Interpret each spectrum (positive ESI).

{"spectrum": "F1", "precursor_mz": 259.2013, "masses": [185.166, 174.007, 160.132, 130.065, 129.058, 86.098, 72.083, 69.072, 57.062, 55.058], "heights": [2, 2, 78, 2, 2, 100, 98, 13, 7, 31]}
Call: Composition C13H27N2O3+; not identified further. May be an in-source fragment. Some main peaks are unassigned, so the spectrum may be mixed. RT 798 s.

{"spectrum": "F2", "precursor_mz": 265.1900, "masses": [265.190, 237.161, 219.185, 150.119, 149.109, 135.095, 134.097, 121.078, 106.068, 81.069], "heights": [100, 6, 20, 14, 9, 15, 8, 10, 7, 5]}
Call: Tentative composition C15H25N2O2+. RT 804 s.

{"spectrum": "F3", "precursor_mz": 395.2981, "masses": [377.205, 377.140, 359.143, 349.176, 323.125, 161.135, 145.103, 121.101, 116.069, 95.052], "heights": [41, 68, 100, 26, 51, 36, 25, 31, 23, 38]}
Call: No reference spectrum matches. No confident formula. By mass alone: 121.101 C9H13+. RT 805 s.

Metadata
Source given for the study: vinegar
Acquired on: Agilent 5977B,  TripleTOF5600
Sample metadata: material: commercial vinegar
Data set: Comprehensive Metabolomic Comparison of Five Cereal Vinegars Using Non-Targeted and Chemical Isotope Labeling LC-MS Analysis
